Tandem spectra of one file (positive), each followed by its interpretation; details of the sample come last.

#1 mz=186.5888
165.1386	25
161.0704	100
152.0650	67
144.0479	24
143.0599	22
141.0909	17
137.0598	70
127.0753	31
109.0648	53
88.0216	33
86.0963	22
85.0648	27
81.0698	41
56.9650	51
No confident formula. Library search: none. Eluted at 118 s.

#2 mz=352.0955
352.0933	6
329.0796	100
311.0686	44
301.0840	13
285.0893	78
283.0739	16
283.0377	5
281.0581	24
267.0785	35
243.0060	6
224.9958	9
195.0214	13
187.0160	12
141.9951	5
Reads as iron adduct ion (FeC14H22N3O4+). Estimated probability 0.89. Eluted at 120 s.

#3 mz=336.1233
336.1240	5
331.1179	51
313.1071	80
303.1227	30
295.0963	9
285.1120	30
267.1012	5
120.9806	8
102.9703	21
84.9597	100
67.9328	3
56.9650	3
Reads as calcium adduct ion (CaC14H22N3O4+). Estimated probability 0.66. Eluted at 121 s.

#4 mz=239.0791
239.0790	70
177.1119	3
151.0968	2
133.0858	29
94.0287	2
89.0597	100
[M+Na]+ of C12H12N2O2; best candidate, uncertain: N-Acetyl-beta-oxotryptamine, CC(=O)NCC(=O)c1c[nH]c2ccccc12. Another ion of the same compound would help confirm this. Estimated probability 0.66. Eluted at 123 s.

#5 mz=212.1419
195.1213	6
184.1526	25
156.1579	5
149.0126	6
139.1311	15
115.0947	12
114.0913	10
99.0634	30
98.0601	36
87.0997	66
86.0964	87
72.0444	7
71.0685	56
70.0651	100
By mass alone: 86.0964 C5H12N+, 70.0651 C4H8N+. Often a marker: 86.0964 (leucine or isoleucine immonium), 70.0651 (proline immonium); isomers are possible. No confident formula. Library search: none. Eluted at 124 s.

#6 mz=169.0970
169.0974	100 "C8H13N2O2+ (precursor)"
151.0755	11
146.9615	11
141.0908	12
137.0598	14
127.0752	10 "C7H11O2+ loss of CH2N2"
123.0803	23
109.0647	42 "C7H9O+ loss of CH4N2O"
107.0854	11
98.0601	18 "C5H8NO+ loss of C3H5NO"
95.0855	14 "C7H11+ loss of CH2N2O2"
91.0542	11 "C7H7+ loss of CH6N2O2"
81.0698	23 "C6H9+ loss of C2H4N2O2"
70.0651	57 "C4H8N+ loss of C4H5NO2"
[M+H]+ of C8H12N2O2; best candidate, uncertain: Cyclo(-Ala-Pro), CC1N=C(O)C2CCCN2C1=O. Estimated probability 0.60. Eluted at 132 s.
Structure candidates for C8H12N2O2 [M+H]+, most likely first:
- Cyclo(-Ala-Pro), CC1N=C(O)C2CCCN2C1=O 60%
- something else 40%

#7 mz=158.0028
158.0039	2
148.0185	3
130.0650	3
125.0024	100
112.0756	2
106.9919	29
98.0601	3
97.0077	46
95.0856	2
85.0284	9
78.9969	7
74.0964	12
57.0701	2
By mass alone: 85.0284 C4H5O2+. No confident formula. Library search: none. Eluted at 138 s.

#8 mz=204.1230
190.9448	41
187.0964	29 "C9H15O4+ loss of NH3"
181.0284	18
173.0802	13 "C8H13O4+ loss of CH5N"
172.9346	8
169.0860	20 "C9H13O3+ loss of H2O + NH3"
169.0571	29
163.0180	28
160.0518	40
155.0702	9 "C8H11O3+ loss of CH7NO"
138.0566	9
137.0596	100 "C8H9O2+ loss of CH9NO2"
109.0647	33 "C7H9O+ loss of C2H9NO3"
81.0698	12 "C6H9+ loss of C3H9NO4"
Ion formula probably C9H18NO4+. This spectrum alone may not be enough to confirm it. Estimated probability 0.78. Eluted at 140 s.
Structure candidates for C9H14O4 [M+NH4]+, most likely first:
- COC(=O)C12CCC(C)(O1)C(O)C2 7%
- methyl 4-(5-oxooxolan-2-yl)butanoate, COC(=O)CCCC1CCC(=O)O1 4%
- something else 89%

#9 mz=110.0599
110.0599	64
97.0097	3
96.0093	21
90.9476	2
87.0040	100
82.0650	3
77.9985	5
Ion formula probably C6H8NO+. Much of the strong signal is not assigned to this ion. Eluted at 152 s.

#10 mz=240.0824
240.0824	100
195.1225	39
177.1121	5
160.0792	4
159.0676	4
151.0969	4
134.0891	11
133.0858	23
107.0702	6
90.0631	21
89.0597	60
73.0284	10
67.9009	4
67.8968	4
By mass alone: 133.0858 C6H13O3+, 107.0702 C4H11O3+, 89.0597 C4H9O2+, 73.0284 C3H5O2+. Often a marker: 133.0858 (polyethylene glycol unit), 89.0597 (polyethylene glycol unit); isomers are possible. No confident formula. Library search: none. Eluted at 153 s.

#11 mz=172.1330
172.1331	100 "C9H18NO2+ (precursor)"
150.0143	6
149.9405	20
148.9772	13
140.1069	22 "C8H14NO+ loss of CH4O"
130.9661	5
116.0705	7 "C5H10NO2+ loss of C4H8"
112.1120	15 "C7H14N+ loss of C2H4O2"
90.9032	8
84.0444	68 "C4H6NO+ loss of C5H12O"
74.0964	20 "C4H12N+ loss of C5H6O2"
71.0492	15 "C4H7O+ loss of C5H11NO"
57.0701	14 "C4H9+ loss of C5H9NO2"
56.0497	9 "C3H6N+ loss of C6H12O2"
Likely formula C9H17NO2 ([M+H]+, ion C9H18NO2+). Estimated probability 0.73. Eluted at 155 s.

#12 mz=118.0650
118.0650	100 "C8H8N+ (precursor)"
100.1119	2
100.0757	1
95.0490	1
91.0543	16 "C7H7+ loss of HCN"
83.8695	1
73.0646	1
72.0808	12
72.0443	1
71.8920	1
61.0397	1
58.0653	1
57.0699	1
Ion formula probably C8H8N+. Possibly formed in the source. Estimated probability 0.75. Eluted at 155 s.

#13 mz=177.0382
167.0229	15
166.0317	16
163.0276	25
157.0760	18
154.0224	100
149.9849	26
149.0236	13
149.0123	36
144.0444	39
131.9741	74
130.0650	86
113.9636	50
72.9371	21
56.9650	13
No confident formula. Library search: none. Eluted at 158 s.

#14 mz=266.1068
266.1066	57 "C11H16N5OS+ (precursor)"
248.0963	14 "C11H14N5S+ loss of H2O"
231.0699	6 "C11H11N4S+ loss of H2O + NH3"
194.0492	2
182.0494	100 "C6H8N5S+ (*Nc1nc(SC)nc2nc[nH]c12)"
165.0229	4 "C6H5N4S+ (*c1nc(SC)nc2nc[nH]c12)"
134.0459	7 "C5H4N5+ loss of C6H12OS"
Likely CSc1nc(NCC=C(C)CO)c2[nH]cnc2n1 (C11H15N5OS, [M+H]+). Class: Imidazopyrimidines. Estimated probability 0.80. Eluted at 159 s.
Structure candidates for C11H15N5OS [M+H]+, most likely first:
- CSc1nc(NCC=C(C)CO)c2[nH]cnc2n1 80%
- something else 20%

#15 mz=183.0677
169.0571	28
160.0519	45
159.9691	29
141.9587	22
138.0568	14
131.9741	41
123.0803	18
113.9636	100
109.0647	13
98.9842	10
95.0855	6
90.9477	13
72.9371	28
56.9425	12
By mass alone: 95.0855 C7H11+. No confident formula. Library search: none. Eluted at 161 s.

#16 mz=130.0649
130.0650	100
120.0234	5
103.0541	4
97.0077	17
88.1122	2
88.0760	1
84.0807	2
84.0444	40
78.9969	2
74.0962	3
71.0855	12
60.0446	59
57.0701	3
Ion formula C9H8N+; adduct and structure open. This scan alone may not settle the call. Eluted at 162 s.

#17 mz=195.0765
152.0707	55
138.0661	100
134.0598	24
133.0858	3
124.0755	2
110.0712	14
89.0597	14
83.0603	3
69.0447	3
Ion formula probably C9H11N2O3+. Eluted at 163 s.

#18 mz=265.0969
265.0968	100 "C16H13N2O2+ (precursor)"
248.0938	1
247.0856	12 "C16H11N2O+ loss of H2O"
235.0866	2 "C15H11N2O+ loss of CH2O"
219.0914	5 "C15H11N2+ loss of CH2O2"
209.1067	1
207.0913	4 "C14H11N2+ loss of C2H2O2"
206.0837	23 "C14H10N2+•"
185.0707	3 "C11H9N2O+ loss of C5H4O"
160.0786	1
73.0646	1
59.0493	1
Likely Perlolyrine, OCc1ccc(-c2nccc3c2[nH]c2ccccc23)o1 (C16H12N2O2, [M+H]+). Estimated probability 0.73. Eluted at 167 s.
Structure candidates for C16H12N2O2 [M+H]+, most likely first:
- Perlolyrine, OCc1ccc(-c2nccc3c2[nH]c2ccccc23)o1 73%
- something else 27%

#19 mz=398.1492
398.1487	22 "C16H24N5O5S+ (precursor)"
266.1066	100 "C11H16N5OS+ (*n1cnc2c(NCC=C(C)CO)nc(SC)nc21)"
248.0962	11
231.0699	5 "C11H11N4S+ loss of C5H13NO5"
182.0492	77 "C6H8N5S+"
165.0225	2
134.0458	3
Likely 2-Methylthioribosyl-trans-zeatin, CSc1nc(NCC=C(C)CO)c2ncn(C3OC(CO)C(O)C3O)c2n1 (C16H23N5O5S, [M+H]+). Estimated probability 0.71. Eluted at 167 s.
Structure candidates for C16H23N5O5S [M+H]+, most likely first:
- 2-Methylthioribosyl-trans-zeatin, CSc1nc(NCC=C(C)CO)c2ncn(C3OC(CO)C(O)C3O)c2n1 71%
- something else 29%

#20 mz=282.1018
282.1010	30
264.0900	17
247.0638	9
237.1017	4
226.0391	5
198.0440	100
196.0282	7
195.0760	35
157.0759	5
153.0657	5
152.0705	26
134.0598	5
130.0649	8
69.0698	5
By mass alone: 152.0705 C8H10NO2+, 130.0649 C9H8N+, 69.0698 C5H9+. No confident formula. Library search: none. Eluted at 170 s.

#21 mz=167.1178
167.1178	100 "C9H15N2O+ (precursor)"
149.1073	10 "C9H13N2+ loss of H2O"
139.0863	6 "C7H11N2O+ loss of C2H4"
139.0750	10
138.0786	14 "C7H10N2O+•"
137.0706	4 "C7H9N2O+ loss of C2H6"
125.0707	7 "C6H9N2O+ loss of C3H6"
111.0803	4 "C7H11O+ loss of C2H4N2"
107.0854	5 "C8H11+ loss of CH4N2O"
107.0490	5 "C7H7O+ loss of C2H8N2"
102.9702	8
93.0698	4 "C7H9+ loss of C2H6N2O"
84.9596	37
83.0602	9 "C4H7N2+ loss of C5H8O"
Likely formula C9H14N2O ([M+H]+, ion C9H15N2O+). Estimated probability 0.89. Eluted at 171 s.
Structure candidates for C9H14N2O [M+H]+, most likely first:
- CCC(C)c1nccnc1OC 40%
- 3-methyl-4-(2-methylbutylidene)-1H-pyrazol-5-one, CCC(C)C=C1C(=O)NN=C1C 3%
- something else 57%

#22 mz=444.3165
205.1435	5 "C10H21O4+"
191.1275	8 "C9H19O4+"
161.1170	6 "C8H17O3+"
147.1015	32 "C7H15O3+"
133.0857	39 "C6H13O3+"
117.0907	7 "C6H13O2+"
117.0545	15 "C5H9O3+"
103.0753	46 "C5H11O2+"
101.0597	11 "C5H9O2+"
89.0596	100 "C4H9O2+"
87.0440	19 "C4H7O2+"
73.0647	8 "C4H9O+"
73.0283	5 "C3H5O2+"
59.0493	87 "C3H7O+"
Likely formula C20H42O9 ([M+NH4]+, ion C20H46NO9+). Estimated probability 0.90. Eluted at 171 s.

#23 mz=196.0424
196.0425	100 "C9H10NO2S+ (precursor)"
178.0319	15 "C9H8NOS+ loss of H2O"
163.0626	6 "C9H9NO2+•"
163.0085	4 "C8H5NOS+•"
162.0549	14 "C9H8NO2+ loss of H2S"
155.0814	3
154.0321	10 "C7H8NOS+ loss of C2H2O"
139.0700	14
138.0660	7
134.0600	2 "C8H8NO+ loss of CH2OS"
131.9740	3
124.0756	2 "C7H10NO+ loss of C2OS"
113.9636	6 "C3NO2S+ loss of C6H10"
72.9370	2
Likely formula C9H9NO2S ([M+H]+, ion C9H10NO2S+). Estimated probability 0.75. Eluted at 175 s.

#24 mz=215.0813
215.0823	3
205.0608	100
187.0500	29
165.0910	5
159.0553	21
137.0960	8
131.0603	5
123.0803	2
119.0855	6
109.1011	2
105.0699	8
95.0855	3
[M+H-H2O]+ of C12H12N2O3: nalidixic acid, CCn1cc(C(=O)O)c(=O)c2ccc(C)nc21. Much of the strong signal is not assigned to this ion. Eluted at 178 s.

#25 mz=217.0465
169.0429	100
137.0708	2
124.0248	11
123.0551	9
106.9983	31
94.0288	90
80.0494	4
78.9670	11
Neutral losses: CH4S to 169.0429. Tentative formulas, best first: C8H13N2OS2+, score 0.86. If right, neutral C8H12N2OS2, [M+H]+. If C8H13N2OS2+: fragment formulas: 169.0429 C7H9N2OS+, 124.0248 C3H10NS2+, 123.0551 C6H7N2O+, 106.9983 C3H7S2+, 94.0288 C5H4NO+, 78.9670 CH3S2+. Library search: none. Eluted at 178 s.

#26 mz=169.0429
169.0432	53 "C7H9N2OS+ (precursor)"
141.0910	10
137.0959	8
123.0802	9
123.0552	19 "C6H7N2O+ loss of CH2S"
109.1010	9
109.0647	11 "C7H9O+ loss of N2S"
95.0856	10
94.0288	100 "C5H4NO+ loss of C2H5NS"
91.0542	11 "C7H7+ loss of H2N2OS"
81.0698	26 "C6H9+ loss of CN2OS"
80.0494	10 "C5H6N+ loss of C2H3NOS"
71.0491	12 "C4H7O+ loss of C3H2N2S"
70.0651	9 "C4H8N+ loss of C3HNOS"
Ion formula probably C7H9N2OS+. Estimated probability 0.66. Eluted at 178 s.

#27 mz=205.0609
205.0610	100 "C10H9N2O3+ (precursor)"
194.0412	2
187.0502	17 "C10H7N2O2+ loss of H2O"
185.0358	3
177.0660	5 "C9H9N2O2+ loss of CO"
159.0553	7 "C9H7N2O+ loss of CH2O2"
154.9900	1
149.0237	2 "C8H5O3+ loss of C2H4N2"
131.9742	6
131.0603	1 "C8H7N2+ loss of C2H2O3"
113.9637	12
90.9479	1
87.0442	2
72.9371	4
Ion formula probably C10H9N2O3+. Possibly formed in the source. Estimated probability 0.78. Eluted at 182 s.

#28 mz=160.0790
160.0789	100 "C7H14NOS+ (precursor)"
145.0527	2
138.0340	2
132.1017	1
132.0808	2
132.0651	1
118.0650	3
114.0915	8 "C6H12NO+ loss of CH2S"
86.0965	11 "C5H12N+ loss of C2H2OS"
85.0649	33 "C5H9O+ loss of C2H5NS"
72.0808	1
69.0698	1
57.0702	38 "C4H9+ loss of C3H5NOS"
56.9650	1
Ion formula probably C7H14NOS+. Estimated probability 0.73. Eluted at 182 s.

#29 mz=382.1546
382.1544	32 "C16H24N5O4S+ (precursor)"
250.1122	100 "C11H16N5S+ (*n1cnc2c(NCC=C(C)C)nc(SC)nc21)"
194.0495	25 "C7H8N5S+ loss of C9H16O4"
182.0496	81 "C6H8N5S+"
134.0460	3
89.0597	2
69.0700	4
57.0338	2
Likely CSc1nc(NCC=C(C)C)c2ncn(C3OC(CO)C(O)C3O)c2n1 (C16H23N5O4S, [M+H]+). Estimated probability 0.78. Eluted at 183 s.
Structure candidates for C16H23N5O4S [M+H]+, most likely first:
- CSc1nc(NCC=C(C)C)c2ncn(C3OC(CO)C(O)C3O)c2n1 78%
- something else 22%

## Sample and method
Source given for the study: community of bacterial strains
MS platform: Q Exactive Plus
Material: bacterial culture ethyl acetate extract
Setting: sponge inner cup
Medium: marine broth
Method: Q Exactive Plus, C18, positive mode
Extract: ethyl acetate
Title: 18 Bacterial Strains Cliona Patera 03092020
Tags: bacteria, marine, cliona patera
